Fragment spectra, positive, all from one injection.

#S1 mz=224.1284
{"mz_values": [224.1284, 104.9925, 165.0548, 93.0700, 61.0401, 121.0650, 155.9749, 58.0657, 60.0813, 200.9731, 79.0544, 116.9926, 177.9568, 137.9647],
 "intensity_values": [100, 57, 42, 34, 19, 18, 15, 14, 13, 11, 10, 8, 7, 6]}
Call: Best ion formula, uncertain: C12H18NO3+. Eluted at 24 s.
Annotated peaks: m/z 224.1284 C12H18NO3+ precursor; m/z 165.0548 C9H9O3+ loss of C3H9N; m/z 121.0650 C8H9O+; m/z 93.0700 C7H9+; m/z 79.0544 C6H7+; m/z 60.0813 C3H10N+; m/z 58.0657 C3H8N+

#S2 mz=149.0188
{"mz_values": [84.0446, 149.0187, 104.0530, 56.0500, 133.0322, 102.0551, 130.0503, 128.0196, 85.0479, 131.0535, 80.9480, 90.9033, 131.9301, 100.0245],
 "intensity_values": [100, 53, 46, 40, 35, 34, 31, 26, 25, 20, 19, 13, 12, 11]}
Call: Unassigned. Eluted at 24 s.

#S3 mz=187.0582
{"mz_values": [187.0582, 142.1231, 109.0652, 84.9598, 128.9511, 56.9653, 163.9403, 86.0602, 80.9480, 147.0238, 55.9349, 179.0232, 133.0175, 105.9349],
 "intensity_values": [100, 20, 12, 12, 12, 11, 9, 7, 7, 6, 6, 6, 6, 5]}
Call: No confident match or formula. Eluted at 24 s.

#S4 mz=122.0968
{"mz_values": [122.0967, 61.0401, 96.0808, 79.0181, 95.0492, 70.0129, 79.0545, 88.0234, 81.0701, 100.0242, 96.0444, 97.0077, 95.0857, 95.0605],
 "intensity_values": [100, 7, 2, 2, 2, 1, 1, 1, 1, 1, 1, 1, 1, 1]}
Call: Best ion formula, uncertain: C8H12N+. This scan alone may not settle the call. Eluted at 25 s.

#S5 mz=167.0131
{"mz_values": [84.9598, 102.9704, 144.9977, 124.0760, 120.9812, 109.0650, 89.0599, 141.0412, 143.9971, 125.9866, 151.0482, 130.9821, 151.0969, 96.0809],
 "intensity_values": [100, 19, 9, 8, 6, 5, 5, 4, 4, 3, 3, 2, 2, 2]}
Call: Reads as inorganic or metal-containing ion. Eluted at 25 s.

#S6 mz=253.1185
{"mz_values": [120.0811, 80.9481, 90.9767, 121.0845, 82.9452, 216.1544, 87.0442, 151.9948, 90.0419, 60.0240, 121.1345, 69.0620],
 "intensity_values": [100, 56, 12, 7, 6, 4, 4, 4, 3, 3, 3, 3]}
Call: [M+H]+ of C12H16N2O4; probably H-Phe-Ser-OH, NC(Cc1ccccc1)C(=O)NC(CO)C(=O)O or a near isomer. Eluted at 27 s.
Annotated peaks: m/z 120.0811 C8H10N+
Candidates for C12H16N2O4 [M+H]+, with the chance of each: H-Phe-Ser-OH, NC(Cc1ccccc1)C(=O)NC(CO)C(=O)O, p=0.73; something else, p=0.27

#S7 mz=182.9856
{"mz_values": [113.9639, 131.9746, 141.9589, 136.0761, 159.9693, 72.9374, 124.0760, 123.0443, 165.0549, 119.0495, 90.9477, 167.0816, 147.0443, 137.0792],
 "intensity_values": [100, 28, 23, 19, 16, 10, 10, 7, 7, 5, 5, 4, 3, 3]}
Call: Reads as iron adduct ion (FeC5H7N2O2+). Eluted at 27 s.

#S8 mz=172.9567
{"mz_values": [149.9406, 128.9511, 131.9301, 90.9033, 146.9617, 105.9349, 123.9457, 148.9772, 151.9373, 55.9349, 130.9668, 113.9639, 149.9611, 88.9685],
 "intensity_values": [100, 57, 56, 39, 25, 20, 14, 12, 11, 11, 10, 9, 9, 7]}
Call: Reads as inorganic or metal-containing ion. Eluted at 27 s.

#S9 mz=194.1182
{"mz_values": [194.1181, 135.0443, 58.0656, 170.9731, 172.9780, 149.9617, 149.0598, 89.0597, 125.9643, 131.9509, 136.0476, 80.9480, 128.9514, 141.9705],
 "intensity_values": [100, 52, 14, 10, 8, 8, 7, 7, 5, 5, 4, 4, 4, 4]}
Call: Likely formula C11H15NO2 ([M+H]+, ion C11H16NO2+). Eluted at 28 s.
Annotated peaks: m/z 194.1181 C11H16NO2+ precursor; m/z 149.0598 C9H9O2+ loss of C2H7N; m/z 135.0443 C8H7O2+ loss of C3H9N; m/z 58.0656 C3H8N+
Candidates for C11H15NO2 [M+H]+, with the chance of each: 1,3-Benzodioxolylbutanamine, CCC(N)Cc1ccc2c(c1)OCO2, p=0.10; something else, p=0.90

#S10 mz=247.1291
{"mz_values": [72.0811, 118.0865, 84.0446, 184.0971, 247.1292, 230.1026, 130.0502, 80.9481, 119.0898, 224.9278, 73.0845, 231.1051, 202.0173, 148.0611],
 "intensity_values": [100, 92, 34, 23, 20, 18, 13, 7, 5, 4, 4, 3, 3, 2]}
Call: Likely gamma-glutamylvaline, CC(C)C(NC(=O)CCC(N)C(=O)O)C(=O)O (C10H18N2O5, [M+H]+). Eluted at 28 s.
Annotated peaks: m/z 247.1292 C10H19N2O5+ precursor; m/z 230.1026 C10H16NO5+ loss of NH3; m/z 184.0971 C9H14NO3+ loss of CH5NO2; m/z 130.0502 C5H8NO3+ (*C(=O)CCC(N)C(=O)O); m/z 118.0865 C5H12NO2+ (*NC(C(=O)O)C(C)C); m/z 84.0446 C4H6NO+; m/z 72.0811 C4H10N+ valine immonium
Candidates for C10H18N2O5 [M+H]+, with the chance of each: gamma-glutamylvaline, CC(C)C(NC(=O)CCC(N)C(=O)O)C(=O)O, p=0.70; 2-amino-5-[[(1S)-1-carboxybutyl]amino]-5-oxopentanoic acid, CCCC(NC(=O)CCC(N)C(=O)O)C(=O)O, p=0.04; something else, p=0.26

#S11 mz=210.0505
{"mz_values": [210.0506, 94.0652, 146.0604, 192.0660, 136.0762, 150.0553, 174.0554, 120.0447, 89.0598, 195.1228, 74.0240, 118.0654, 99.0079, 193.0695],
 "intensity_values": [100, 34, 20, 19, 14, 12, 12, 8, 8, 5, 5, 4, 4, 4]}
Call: Small ions: 99.0079 C4H3O3+, 89.0598 C4H9O2+, 74.0240 C2H4NO2+. Commonly read as 89.0598 (polyethylene glycol unit), though other structures fit. Eluted at 30 s.

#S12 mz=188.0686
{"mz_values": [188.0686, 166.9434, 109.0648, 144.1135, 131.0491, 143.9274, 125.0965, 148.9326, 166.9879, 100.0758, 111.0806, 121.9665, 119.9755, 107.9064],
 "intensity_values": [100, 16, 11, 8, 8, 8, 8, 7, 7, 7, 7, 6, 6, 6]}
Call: Best ion formula, uncertain: C9H11NNaO2+. Another ion of the same compound would help confirm this. Eluted at 30 s.

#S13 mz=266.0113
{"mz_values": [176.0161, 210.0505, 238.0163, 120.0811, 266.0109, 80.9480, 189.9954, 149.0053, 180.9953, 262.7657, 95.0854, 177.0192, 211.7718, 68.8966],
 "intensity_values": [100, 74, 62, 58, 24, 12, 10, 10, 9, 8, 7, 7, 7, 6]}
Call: Mass differences fit CO to 238.0163. Eluted at 31 s.

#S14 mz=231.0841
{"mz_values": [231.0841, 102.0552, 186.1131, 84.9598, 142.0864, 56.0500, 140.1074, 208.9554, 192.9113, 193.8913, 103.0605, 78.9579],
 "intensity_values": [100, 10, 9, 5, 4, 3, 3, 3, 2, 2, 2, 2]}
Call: Best ion formula, uncertain: C8H16NaO6+. This scan alone may not settle the call. Eluted at 32 s.

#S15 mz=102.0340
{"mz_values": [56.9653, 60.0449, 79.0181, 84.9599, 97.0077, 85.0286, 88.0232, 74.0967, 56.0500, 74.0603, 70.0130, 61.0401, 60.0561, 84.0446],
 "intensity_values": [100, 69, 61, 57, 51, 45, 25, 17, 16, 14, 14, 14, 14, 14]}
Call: No annotation. Eluted at 34 s.

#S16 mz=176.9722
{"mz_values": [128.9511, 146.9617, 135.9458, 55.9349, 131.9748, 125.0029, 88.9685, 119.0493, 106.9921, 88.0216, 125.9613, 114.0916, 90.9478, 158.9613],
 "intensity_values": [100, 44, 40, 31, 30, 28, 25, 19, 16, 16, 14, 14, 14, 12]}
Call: Reads as inorganic or metal-containing ion. Eluted at 34 s.

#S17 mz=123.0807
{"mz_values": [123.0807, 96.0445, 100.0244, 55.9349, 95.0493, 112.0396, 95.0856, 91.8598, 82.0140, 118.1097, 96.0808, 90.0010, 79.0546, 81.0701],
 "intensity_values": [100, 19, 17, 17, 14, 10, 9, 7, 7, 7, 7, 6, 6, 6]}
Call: Likely formula C8H10O ([M+H]+, ion C8H11O+). Eluted at 35 s.

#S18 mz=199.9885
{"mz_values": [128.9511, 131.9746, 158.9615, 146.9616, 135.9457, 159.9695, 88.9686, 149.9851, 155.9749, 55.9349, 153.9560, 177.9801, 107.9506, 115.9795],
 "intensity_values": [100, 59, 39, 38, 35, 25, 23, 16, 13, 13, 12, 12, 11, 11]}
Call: Reads as inorganic or metal-containing ion. Eluted at 36 s.

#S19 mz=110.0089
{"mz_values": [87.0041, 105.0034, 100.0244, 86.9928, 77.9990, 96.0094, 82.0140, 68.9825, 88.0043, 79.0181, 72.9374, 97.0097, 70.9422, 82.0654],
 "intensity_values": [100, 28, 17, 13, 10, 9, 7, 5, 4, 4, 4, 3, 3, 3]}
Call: Reads as magnesium adduct ion (MgC3H4NO2+). Eluted at 37 s.

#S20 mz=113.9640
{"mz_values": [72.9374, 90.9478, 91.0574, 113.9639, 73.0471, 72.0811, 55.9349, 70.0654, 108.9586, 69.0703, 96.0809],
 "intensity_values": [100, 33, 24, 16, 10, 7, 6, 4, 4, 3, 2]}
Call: Reads as iron adduct ion (FeC2H4NO+). Eluted at 37 s.

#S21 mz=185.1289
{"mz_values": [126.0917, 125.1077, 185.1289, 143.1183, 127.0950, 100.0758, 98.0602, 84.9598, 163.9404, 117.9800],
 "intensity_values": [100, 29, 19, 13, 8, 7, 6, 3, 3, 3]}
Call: [M+H]+ of C9H16N2O2; best candidate, uncertain: N-[3-(2-oxopyrrolidin-1-yl)propyl]acetamide, CC(=O)NCCCN1CCCC1=O. Eluted at 39 s.
Annotated peaks: m/z 185.1289 C9H17N2O2+ precursor; m/z 143.1183 C7H15N2O+ loss of C2H2O; m/z 126.0917 C7H12NO+ loss of C2H5NO; m/z 125.1077 C7H13N2+ loss of C2H4O2; m/z 100.0758 C5H10NO+ loss of C4H7NO; m/z 98.0602 C5H8NO+ loss of C4H9NO
Candidates for C9H16N2O2 [M+H]+, with the chance of each: N-[3-(2-oxopyrrolidin-1-yl)propyl]acetamide, CC(=O)NCCCN1CCCC1=O, p=0.51; something else, p=0.49

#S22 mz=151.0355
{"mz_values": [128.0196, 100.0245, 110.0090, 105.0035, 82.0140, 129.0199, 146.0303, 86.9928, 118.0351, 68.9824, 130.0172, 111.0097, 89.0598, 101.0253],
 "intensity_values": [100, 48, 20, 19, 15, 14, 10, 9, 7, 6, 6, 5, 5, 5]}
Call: Reads as magnesium adduct ion (MgC5H7N2O2+). Eluted at 41 s.

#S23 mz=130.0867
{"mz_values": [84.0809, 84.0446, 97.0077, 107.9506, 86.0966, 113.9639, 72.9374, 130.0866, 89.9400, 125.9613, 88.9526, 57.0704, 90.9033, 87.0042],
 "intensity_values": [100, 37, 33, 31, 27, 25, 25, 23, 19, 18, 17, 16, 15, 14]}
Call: Likely formula C6H11NO2 ([M+H]+, ion C6H12NO2+). Eluted at 41 s.

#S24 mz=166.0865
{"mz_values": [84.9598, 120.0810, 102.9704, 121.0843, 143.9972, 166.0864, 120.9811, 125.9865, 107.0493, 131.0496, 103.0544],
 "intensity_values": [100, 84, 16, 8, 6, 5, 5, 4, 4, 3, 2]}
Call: Likely Phenylalanine, NC(Cc1ccccc1)C(=O)O (C9H11NO2, [M+H]+). Some main peaks are unassigned, so the spectrum may be mixed. Eluted at 41 s.

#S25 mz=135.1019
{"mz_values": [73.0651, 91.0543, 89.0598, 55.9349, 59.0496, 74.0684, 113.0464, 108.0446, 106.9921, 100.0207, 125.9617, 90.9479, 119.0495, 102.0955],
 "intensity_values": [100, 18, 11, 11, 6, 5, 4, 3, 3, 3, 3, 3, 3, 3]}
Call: Likely 2-(2-Ethoxyethoxy)ethanol, CCOCCOCCO (C6H14O3, [M+H]+). This scan alone may not settle the call. Eluted at 43 s.
Annotated peaks: m/z 89.0598 C4H9O2+ loss of C2H6O; m/z 73.0651 C4H9O+ (*CCOCC); m/z 59.0496 C3H7O+ loss of C3H8O2
Candidates for C6H14O3 [M+H]+, with the chance of each: 2-(2-Ethoxyethoxy)ethanol, CCOCCOCCO, p=0.77; something else, p=0.23

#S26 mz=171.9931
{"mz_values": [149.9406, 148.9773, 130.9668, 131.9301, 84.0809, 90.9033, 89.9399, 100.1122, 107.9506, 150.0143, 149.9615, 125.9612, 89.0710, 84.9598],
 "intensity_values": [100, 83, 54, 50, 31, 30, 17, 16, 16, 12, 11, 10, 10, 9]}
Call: Reads as inorganic or metal-containing ion. Eluted at 44 s.

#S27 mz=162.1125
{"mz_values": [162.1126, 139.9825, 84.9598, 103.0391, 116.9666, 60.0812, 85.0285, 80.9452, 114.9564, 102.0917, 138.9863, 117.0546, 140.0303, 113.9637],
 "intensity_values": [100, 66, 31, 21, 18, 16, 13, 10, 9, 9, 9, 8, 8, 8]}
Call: Ion formula C7H16NO3+; adduct and structure open. Eluted at 46 s.

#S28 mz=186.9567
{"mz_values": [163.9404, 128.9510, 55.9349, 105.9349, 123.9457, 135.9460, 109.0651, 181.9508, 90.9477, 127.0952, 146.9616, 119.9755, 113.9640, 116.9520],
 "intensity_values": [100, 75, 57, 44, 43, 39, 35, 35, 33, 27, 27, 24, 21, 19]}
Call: Reads as inorganic or metal-containing ion. Eluted at 47 s.

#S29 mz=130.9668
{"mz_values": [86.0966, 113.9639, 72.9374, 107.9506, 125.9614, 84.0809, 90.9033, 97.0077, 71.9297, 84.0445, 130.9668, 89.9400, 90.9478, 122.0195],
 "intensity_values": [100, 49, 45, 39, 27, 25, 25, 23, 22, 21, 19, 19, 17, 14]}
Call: Reads as iron adduct ion (FeC2H5NO2+). Eluted at 47 s.

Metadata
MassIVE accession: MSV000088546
